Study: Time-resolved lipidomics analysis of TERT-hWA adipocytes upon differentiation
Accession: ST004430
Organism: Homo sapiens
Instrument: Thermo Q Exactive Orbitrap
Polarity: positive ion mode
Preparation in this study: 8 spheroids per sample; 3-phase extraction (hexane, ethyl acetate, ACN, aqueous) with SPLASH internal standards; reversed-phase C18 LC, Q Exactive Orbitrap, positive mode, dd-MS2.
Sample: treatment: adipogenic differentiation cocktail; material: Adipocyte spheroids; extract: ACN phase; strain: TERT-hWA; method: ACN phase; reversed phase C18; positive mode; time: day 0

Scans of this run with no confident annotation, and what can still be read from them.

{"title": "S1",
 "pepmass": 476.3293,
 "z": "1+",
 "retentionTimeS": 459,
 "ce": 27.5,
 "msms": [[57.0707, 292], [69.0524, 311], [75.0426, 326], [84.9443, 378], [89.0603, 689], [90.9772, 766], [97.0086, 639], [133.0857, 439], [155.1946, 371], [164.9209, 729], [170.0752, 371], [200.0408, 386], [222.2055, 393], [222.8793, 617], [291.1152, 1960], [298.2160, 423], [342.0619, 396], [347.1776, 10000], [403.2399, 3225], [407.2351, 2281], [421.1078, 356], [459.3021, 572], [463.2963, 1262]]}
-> Tentatively bis(2,4-ditert-butylphenyl) hydrogen phosphite, CC(C)(C)c1ccc(OP(O)Oc2ccc(C(C)(C)C)cc2C(C)(C)C)c(C(C)(C)C)c1 (C28H43O3P, [M+NH4]+). Likely class: Benzene and substituted derivatives. (p = 0.55).
Structure candidates for C28H43O3P [M+NH4]+, most likely first: bis(2,4-ditert-butylphenyl) hydrogen phosphite, CC(C)(C)c1ccc(OP(O)Oc2ccc(C(C)(C)C)cc2C(C)(C)C)c(C(C)(C)C)c1 55%; something else 45%
Annotated peaks: 291.1152 C16H20O3P+; 347.1776 C20H28O3P+; 403.2399 C24H36O3P+ (loss of C4H11N)

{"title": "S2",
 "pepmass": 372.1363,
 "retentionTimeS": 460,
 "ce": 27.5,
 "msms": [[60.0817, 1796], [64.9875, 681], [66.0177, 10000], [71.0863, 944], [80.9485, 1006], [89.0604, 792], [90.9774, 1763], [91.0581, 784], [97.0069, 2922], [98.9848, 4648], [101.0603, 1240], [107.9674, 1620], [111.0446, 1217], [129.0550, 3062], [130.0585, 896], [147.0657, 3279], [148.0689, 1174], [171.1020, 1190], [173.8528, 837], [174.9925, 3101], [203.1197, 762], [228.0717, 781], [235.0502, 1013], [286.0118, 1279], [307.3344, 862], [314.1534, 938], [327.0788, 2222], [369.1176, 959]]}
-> Fragments with one fitting formula: 171.1020 C9H15O3+, 147.0657 C6H11O4+, 129.0550 C6H9O3+, 111.0446 C6H7O2+, 101.0603 C5H9O2+. The spectrum may be mixed.

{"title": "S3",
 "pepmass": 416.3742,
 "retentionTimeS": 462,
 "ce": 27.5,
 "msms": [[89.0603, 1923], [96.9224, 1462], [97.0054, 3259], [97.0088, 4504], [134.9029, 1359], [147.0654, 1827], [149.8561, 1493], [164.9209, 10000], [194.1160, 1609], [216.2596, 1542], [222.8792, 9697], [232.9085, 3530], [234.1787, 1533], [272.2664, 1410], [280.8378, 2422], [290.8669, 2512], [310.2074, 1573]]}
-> Ion formula probably C24H50NO4+. A better scan would help confirm this. Much of the strong signal is not assigned to this ion.

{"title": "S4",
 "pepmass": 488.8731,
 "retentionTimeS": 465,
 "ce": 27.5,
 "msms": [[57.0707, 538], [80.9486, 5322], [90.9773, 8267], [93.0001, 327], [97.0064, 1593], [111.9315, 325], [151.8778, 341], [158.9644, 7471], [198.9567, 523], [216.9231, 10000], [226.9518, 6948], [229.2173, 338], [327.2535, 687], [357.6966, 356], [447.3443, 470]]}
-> Likely inorganic or metal-containing ion. (p = 0.80)

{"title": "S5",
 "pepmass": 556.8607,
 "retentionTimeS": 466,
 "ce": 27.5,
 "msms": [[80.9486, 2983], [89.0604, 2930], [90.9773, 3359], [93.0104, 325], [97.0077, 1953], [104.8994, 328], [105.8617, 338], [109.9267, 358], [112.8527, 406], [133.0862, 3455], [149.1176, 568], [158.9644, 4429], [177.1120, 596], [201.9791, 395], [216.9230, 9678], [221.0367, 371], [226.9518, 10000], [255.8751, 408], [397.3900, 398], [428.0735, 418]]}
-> Likely inorganic or metal-containing ion. (p = 0.80)

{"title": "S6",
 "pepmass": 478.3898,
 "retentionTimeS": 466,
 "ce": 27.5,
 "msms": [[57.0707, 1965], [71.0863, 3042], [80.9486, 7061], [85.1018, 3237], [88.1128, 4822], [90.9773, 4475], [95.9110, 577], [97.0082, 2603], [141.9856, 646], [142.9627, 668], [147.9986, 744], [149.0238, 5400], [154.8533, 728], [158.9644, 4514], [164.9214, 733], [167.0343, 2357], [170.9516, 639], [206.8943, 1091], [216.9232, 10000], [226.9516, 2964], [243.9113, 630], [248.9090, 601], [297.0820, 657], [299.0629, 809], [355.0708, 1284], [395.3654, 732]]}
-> Ion formula probably C29H52NO4+. A better scan would help confirm this. Much of the strong signal is not assigned to this ion.

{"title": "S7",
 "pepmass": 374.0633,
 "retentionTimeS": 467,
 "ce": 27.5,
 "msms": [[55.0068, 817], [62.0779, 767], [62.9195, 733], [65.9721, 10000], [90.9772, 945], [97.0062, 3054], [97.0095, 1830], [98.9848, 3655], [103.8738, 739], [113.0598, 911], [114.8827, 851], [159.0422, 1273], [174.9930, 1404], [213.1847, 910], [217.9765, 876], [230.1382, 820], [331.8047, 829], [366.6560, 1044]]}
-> Likely inorganic or metal-containing ion. A better scan would help confirm this. (p = 0.78)

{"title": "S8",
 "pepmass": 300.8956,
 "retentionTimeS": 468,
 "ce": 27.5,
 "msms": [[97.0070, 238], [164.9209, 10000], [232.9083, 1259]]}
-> Likely inorganic or metal-containing ion. (p = 0.80) The spectrum may be mixed.

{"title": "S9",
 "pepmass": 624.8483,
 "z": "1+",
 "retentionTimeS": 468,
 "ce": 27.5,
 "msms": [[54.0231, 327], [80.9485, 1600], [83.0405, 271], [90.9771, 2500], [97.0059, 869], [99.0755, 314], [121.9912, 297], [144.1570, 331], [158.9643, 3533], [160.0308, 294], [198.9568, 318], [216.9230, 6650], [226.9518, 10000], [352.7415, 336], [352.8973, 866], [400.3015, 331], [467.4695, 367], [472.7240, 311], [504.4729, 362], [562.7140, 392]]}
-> Likely inorganic or metal-containing ion. (p = 0.80)

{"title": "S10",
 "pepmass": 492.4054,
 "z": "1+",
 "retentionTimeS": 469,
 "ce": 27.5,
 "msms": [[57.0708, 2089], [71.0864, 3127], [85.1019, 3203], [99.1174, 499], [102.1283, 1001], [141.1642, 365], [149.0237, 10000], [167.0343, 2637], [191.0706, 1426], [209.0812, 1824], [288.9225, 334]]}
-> Likely formula C30H50O4 ([M+NH4]+, ion C30H54NO4+). Likely class: Benzene and substituted derivatives. (p = 0.72).
Annotated peaks: 57.0708 C4H9+; 71.0864 C5H11+; 85.1019 C6H13+; 99.1174 C7H15+; 149.0237 C8H5O3+; 167.0343 C8H7O4+; 191.0706 C11H11O3+; 209.0812 C11H13O4+

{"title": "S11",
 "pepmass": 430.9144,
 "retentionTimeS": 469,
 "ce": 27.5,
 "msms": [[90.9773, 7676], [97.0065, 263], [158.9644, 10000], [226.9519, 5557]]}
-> Probably not a sample metabolite as such: salt cluster ion, C6H6O12Na7+. (p = 0.84)

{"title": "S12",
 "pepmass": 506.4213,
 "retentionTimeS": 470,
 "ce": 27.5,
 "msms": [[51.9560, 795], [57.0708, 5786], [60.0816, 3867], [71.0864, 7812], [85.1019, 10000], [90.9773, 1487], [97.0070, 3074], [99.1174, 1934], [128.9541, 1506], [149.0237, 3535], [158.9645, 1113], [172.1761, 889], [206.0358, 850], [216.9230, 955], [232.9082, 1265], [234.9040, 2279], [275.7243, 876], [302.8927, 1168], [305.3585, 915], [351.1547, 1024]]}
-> Ion formula probably C31H56NO4+. The call may need more than this one scan. (p = 0.73).
Annotated peaks: 57.0708 C4H9+; 71.0864 C5H11+; 85.1019 C6H13+; 99.1174 C7H15+; 149.0237 C8H5O3+

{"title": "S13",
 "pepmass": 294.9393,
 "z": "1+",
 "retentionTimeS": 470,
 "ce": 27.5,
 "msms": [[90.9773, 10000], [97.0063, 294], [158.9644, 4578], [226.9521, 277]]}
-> Likely inorganic or metal-containing ion. (p = 0.80)

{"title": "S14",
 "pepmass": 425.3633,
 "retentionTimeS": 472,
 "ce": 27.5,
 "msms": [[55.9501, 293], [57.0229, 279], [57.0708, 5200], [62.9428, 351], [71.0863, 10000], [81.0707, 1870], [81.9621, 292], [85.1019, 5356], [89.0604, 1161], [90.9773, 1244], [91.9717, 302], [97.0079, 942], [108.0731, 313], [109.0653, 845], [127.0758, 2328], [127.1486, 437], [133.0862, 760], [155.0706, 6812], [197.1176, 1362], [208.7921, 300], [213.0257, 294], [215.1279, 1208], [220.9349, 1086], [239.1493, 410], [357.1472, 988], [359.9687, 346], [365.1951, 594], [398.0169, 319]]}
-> Likely DINCH, CC(C)CCCCCCOC(=O)C1CCCCC1C(=O)OCCCCCCC(C)C (C26H48O4, [M+H]+). Likely class: Fatty Acyls. (p = 0.81).
Structure candidates for C26H48O4 [M+H]+, most likely first: DINCH, CC(C)CCCCCCOC(=O)C1CCCCC1C(=O)OCCCCCCC(C)C 81%; something else 19%
Annotated peaks: 57.0708 C4H9+; 71.0863 C5H11+; 81.0707 C6H9+; 85.1019 C6H13+; 109.0653 C7H9O+; 127.0758 C7H11O2+; 127.1486 C9H19+; 155.0706 C8H11O3+; 197.1176 C11H17O3+; 215.1279 C11H19O4+

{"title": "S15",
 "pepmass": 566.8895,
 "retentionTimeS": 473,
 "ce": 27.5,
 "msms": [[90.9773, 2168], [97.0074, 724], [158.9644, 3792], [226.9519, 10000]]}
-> Likely inorganic or metal-containing ion. (p = 0.80)

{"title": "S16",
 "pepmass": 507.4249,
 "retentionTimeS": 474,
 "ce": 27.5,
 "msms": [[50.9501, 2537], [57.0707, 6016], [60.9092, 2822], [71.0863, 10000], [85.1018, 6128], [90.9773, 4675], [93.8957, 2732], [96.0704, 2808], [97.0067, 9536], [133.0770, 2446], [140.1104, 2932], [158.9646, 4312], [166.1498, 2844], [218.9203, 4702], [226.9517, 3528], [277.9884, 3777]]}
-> Composition C31H56NO4+; not identified further. What was isolated is the M+1 isotope of that ion.

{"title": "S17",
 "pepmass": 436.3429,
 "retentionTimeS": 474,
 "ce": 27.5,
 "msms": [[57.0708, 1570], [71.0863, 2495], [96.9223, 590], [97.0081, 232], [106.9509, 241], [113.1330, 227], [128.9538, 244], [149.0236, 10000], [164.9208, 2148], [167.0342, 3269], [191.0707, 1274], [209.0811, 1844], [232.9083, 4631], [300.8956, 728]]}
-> [M+NH4]+ of C26H42O4; a weak lead is Diisononyl phthalate, CC(C)CCCCCCOC(=O)c1ccccc1C(=O)OCCCCCCC(C)C or something close to it. Likely class: Benzene and substituted derivatives. (p = 0.68).
Structure candidates for C26H42O4 [M+NH4]+, most likely first: Diisononyl phthalate, CC(C)CCCCCCOC(=O)c1ccccc1C(=O)OCCCCCCC(C)C 27%; 3-O-pentadecyl 1-O-propyl benzene-1,3-dicarboxylate, CCCCCCCCCCCCCCCOC(=O)c1cccc(C(=O)OCCC)c1 3%; Dinonyl phthalate, CCCCCCCCCOC(=O)c1ccccc1C(=O)OCCCCCCCCC 3%; Octyl decyl phthalate, CCCCCCCCCCOC(=O)c1ccccc1C(=O)OCCCCCCCC 3%; something else 64%
Annotated peaks: 57.0708 C4H9+; 71.0863 C5H11+; 149.0236 C8H5O3+; 167.0342 C8H7O4+; 191.0707 C11H11O3+; 209.0811 C11H13O4+

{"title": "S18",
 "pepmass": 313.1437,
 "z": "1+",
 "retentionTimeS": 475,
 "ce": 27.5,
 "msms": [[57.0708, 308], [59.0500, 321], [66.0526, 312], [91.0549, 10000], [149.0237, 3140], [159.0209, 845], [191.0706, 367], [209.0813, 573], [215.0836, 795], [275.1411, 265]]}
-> [M+H]+ of C19H20O4; probably Benzyl butyl phthalate, CCCCOC(=O)c1ccccc1C(=O)OCc1ccccc1 or a near isomer. Likely class: Benzene and substituted derivatives. (p = 0.83).
Structure candidates for C19H20O4 [M+H]+, most likely first: Benzyl butyl phthalate, CCCCOC(=O)c1ccccc1C(=O)OCc1ccccc1 83%; something else 17%
Annotated peaks: 91.0549 C7H7+; 149.0237 C8H5O3+; 209.0813 C11H13O4+

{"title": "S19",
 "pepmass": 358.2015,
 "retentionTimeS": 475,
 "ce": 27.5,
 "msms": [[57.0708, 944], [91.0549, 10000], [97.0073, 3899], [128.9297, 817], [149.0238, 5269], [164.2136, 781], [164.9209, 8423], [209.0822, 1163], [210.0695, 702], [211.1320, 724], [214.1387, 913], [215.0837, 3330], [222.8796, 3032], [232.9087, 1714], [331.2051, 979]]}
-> Ion formula probably C21H28NO4+. The call may need more than this one scan. Much of the strong signal is not assigned to this ion.
